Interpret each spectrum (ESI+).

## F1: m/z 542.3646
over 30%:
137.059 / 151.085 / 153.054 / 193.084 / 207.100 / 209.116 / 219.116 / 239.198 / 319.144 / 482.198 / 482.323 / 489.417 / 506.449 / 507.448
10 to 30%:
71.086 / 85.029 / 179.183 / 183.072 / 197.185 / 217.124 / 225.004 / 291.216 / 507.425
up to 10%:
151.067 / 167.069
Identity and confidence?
By mass alone: 85.029 C4H5O2+, 71.086 C5H11+. It comes off at 143 s.

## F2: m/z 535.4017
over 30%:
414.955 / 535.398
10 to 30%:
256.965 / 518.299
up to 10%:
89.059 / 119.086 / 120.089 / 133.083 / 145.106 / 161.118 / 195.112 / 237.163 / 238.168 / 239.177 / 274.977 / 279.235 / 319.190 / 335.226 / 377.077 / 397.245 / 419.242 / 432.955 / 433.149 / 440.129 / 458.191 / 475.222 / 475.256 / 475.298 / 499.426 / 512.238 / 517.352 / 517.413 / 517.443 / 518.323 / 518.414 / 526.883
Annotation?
By mass alone: 161.118 C8H17O3+, 119.086 C9H11+. It comes off at 174 s.

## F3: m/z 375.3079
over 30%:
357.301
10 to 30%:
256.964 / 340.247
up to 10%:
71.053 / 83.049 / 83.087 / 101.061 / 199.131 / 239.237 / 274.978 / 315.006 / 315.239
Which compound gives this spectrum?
Ranked ion formulas (unconfirmed): C21H43O5+ 0.34. By mass alone: 101.061 C5H9O2+. It comes off at 155 s.

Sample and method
Sample origin: Homo sapiens
Sample: time: visit 4; material: plasma; clinical group: metabolic syndrome
Title: Metabolomics Workbench ST000663 - GNPS - Metabolic Syndrome Plasma Lipidomics
